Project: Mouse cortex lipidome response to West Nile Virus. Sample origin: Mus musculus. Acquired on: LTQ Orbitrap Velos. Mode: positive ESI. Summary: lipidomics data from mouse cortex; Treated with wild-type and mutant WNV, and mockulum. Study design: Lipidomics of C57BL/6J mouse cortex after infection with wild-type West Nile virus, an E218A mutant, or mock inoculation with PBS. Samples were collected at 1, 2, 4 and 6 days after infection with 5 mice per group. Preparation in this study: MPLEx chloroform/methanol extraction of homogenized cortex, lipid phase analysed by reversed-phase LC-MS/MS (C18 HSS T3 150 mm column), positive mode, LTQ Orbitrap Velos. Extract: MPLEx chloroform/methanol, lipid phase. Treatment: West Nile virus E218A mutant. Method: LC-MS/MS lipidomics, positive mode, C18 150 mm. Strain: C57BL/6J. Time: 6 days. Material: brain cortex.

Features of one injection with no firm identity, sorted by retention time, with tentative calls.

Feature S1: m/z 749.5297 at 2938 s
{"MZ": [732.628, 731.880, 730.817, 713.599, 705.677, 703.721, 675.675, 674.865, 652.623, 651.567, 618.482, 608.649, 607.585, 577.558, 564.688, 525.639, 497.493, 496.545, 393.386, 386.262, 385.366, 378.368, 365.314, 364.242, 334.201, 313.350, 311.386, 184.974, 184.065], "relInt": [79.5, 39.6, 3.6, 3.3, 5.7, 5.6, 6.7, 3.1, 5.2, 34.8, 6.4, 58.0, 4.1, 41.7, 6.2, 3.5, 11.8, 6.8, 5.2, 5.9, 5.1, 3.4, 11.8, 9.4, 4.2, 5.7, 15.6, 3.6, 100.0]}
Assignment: Tentative composition C40H78O10P+. This scan alone may not settle the call.

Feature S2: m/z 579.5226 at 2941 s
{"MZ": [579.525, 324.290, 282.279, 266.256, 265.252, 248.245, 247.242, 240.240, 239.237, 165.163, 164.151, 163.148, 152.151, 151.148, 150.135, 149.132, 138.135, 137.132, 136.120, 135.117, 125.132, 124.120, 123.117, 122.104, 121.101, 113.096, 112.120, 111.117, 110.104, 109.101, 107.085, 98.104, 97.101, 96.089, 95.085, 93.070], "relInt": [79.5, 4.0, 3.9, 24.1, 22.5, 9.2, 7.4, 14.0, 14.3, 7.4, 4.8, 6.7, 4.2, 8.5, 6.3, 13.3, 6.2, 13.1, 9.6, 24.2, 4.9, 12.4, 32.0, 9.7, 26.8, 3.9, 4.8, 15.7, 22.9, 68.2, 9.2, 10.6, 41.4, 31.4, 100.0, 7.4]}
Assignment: By mass alone: 165.163 C12H21+, 163.148 C12H19+, 151.148 C11H19+, 149.132 C11H17+, 137.132 C10H17+, 135.117 C10H15+, 123.117 C9H15+, 121.101 C9H13+, 111.117 C8H15+, 109.101 C8H13+, 107.085 C8H11+, 97.101 C7H13+, 95.085 C7H11+, 93.070 C7H9+. Ranked ion formulas (unconfirmed): C39H67N2O+ 0.30. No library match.

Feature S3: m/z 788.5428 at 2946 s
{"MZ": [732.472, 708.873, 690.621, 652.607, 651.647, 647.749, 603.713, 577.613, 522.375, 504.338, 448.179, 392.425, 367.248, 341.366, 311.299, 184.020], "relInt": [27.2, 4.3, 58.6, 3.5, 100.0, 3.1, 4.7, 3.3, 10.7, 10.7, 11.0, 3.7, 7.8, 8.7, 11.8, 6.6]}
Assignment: Tentative composition C42H79NO10P+. This scan alone may not settle the call. Some main peaks are unassigned, so the spectrum may be mixed.

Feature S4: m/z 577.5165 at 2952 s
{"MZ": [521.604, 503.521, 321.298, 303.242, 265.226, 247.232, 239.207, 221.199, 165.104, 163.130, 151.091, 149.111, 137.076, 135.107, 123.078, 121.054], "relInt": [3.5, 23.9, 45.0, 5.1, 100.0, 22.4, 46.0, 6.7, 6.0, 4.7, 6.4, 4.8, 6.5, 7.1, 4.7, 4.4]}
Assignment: Ion formula C37H69O4+; adduct and structure open. This scan alone may not settle the call.

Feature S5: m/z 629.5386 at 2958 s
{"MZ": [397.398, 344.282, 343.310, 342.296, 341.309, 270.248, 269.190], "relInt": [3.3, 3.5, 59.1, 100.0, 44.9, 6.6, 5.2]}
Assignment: Tentative composition C41H71O4+. What was isolated is the M+2 isotope of that ion.

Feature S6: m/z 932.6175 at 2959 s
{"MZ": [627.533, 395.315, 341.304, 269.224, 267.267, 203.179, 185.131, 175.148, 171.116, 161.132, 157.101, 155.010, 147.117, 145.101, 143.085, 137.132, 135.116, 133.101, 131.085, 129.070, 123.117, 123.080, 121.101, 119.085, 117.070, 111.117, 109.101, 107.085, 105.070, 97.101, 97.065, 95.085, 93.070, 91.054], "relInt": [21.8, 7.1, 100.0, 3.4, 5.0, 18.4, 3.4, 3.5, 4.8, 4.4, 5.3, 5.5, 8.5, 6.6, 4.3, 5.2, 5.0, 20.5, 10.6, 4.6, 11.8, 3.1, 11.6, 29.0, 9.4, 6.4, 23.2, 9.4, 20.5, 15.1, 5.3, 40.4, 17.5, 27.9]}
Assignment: By mass alone: 157.101 C12H13+, 147.117 C11H15+, 145.101 C11H13+, 137.132 C10H17+, 133.101 C10H13+, 131.085 C10H11+, 123.117 C9H15+, 121.101 C9H13+, 119.085 C9H11+, 117.070 C9H9+, 111.117 C8H15+, 109.101 C8H13+, 107.085 C8H11+, 105.070 C8H9+, 97.101 C7H13+, 97.065 C6H9O+, 95.085 C7H11+, 93.070 C7H9+, 91.054 C7H7+. No confident formula. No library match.

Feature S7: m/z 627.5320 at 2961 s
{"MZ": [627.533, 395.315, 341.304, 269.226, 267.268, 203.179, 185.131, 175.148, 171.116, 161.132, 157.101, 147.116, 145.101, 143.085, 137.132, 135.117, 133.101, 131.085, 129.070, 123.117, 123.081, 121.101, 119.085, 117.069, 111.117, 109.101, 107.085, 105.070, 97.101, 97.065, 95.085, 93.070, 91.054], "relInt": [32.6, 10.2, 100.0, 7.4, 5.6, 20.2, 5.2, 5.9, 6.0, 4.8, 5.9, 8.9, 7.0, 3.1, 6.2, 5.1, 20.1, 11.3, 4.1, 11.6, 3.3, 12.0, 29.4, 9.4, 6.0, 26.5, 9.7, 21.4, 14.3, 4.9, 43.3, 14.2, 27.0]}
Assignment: Tentative composition C41H71O4+.
Annotated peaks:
91.054: C7H7+
93.070: C7H9+
95.085: C7H11+
97.065: C6H9O+
97.101: C7H13+
105.070: C8H9+
107.085: C8H11+
109.101: C8H13+
111.117: C8H15+
117.069: C9H9+
119.085: C9H11+
121.101: C9H13+
123.117: C9H15+
129.070: C10H9+
131.085: C10H11+
133.101: C10H13+
135.117: C10H15+
137.132: C10H17+
145.101: C11H13+
147.116: C11H15+
157.101: C12H13+
161.132: C12H17+
171.116: C13H15+
175.148: C13H19+
185.131: C14H17+
203.179: C15H23+
267.268: C18H35O+
269.226: C20H29+
341.304: C21H41O3+
395.315: C24H43O4+
627.533: C41H71O4+ (precursor)

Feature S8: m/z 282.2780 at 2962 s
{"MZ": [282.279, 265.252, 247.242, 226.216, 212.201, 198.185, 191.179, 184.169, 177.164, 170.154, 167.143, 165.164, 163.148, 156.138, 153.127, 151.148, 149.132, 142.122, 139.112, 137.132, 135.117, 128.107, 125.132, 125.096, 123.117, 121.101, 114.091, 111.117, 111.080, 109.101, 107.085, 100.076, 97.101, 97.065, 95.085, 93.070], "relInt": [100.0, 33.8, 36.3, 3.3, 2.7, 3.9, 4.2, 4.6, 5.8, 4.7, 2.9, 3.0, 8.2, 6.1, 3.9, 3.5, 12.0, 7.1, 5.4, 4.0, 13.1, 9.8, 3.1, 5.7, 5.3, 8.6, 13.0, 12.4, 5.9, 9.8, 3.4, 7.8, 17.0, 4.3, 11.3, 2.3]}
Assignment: Tentatively the lipid FA 18:1 amide (C18H35NO, [M+H]+).
Annotated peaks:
93.070: C7H9+
95.085: C7H11+
97.065: C6H9O+
97.101: C7H13+
100.076: C5H10NO+
107.085: C8H11+
109.101: C8H13+
111.080: C7H11O+
111.117: C8H15+
114.091: C6H12NO+
121.101: C9H13+
123.117: C9H15+
125.096: C8H13O+
125.132: C9H17+
128.107: C7H14NO+
135.117: C10H15+
137.132: C10H17+
139.112: C9H15O+
142.122: C8H16NO+
149.132: C11H17+
151.148: C11H19+
153.127: C10H17O+
156.138: C9H18NO+
165.164: C12H21+
167.143: C11H19O+
170.154: C10H20NO+
184.169: C11H22NO+
198.185: C12H24NO+
212.201: C13H26NO+
226.216: C14H28NO+
247.242: C18H31+
265.252: C18H33O+
282.279: C18H36NO+ (precursor)

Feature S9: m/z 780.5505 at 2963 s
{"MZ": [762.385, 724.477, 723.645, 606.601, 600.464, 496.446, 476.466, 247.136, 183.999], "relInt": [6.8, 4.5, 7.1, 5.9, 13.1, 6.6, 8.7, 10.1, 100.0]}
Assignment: Tentative composition C44H79NO8P+.

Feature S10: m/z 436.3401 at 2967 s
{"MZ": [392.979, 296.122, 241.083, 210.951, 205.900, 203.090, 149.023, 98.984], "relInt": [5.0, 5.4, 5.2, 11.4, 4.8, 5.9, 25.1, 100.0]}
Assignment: Tentative composition C26H46NO4+. Some main peaks are unassigned, so the spectrum may be mixed.

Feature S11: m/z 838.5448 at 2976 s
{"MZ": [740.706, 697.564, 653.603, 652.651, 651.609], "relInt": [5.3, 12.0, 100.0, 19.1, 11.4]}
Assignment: Tentative composition C46H79NO10P+. What was isolated is the M+2 isotope of that ion.

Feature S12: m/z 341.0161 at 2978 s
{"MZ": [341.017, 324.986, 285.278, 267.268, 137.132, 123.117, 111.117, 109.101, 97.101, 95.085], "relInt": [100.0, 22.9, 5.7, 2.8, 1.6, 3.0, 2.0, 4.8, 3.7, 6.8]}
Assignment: By mass alone: 137.132 C10H17+, 123.117 C9H15+, 111.117 C8H15+, 109.101 C8H13+, 97.101 C7H13+, 95.085 C7H11+. No confident formula. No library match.

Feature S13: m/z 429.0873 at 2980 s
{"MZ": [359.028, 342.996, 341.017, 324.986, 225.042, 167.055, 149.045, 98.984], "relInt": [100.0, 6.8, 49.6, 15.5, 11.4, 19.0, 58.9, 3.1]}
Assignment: Reads as siloxane background ion.

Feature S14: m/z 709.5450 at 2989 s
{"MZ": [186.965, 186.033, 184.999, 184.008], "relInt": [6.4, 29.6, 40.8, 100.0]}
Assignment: Tentative composition C37H78N2O8P+.

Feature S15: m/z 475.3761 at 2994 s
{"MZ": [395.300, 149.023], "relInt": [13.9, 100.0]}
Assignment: C30H51O4+; most likely C30H50O4 as [M+H]+. No structure assigned.
Structure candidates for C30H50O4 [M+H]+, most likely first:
Diundecyl phthalate, CCCCCCCCCCCOC(=O)c1ccccc1C(=O)OCCCCCCCCCCC: 0.20
2-docosoxycarbonylbenzoic acid, CCCCCCCCCCCCCCCCCCCCCCOC(=O)c1ccccc1C(=O)O: 0.09
bis(9-methyldecyl) benzene-1,2-dicarboxylate, CC(C)CCCCCCCCOC(=O)c1ccccc1C(=O)OCCCCCCCCC(C)C: 0.05
not listed: 0.66
Annotated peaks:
149.023: C8H5O3+

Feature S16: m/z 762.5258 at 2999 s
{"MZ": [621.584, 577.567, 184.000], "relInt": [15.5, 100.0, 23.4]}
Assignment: C40H77NO10P+; most likely C40H76NO10P as [M+H]+. No structure assigned. This scan alone may not settle the call.
Annotated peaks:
184.000: C3H7NO6P+
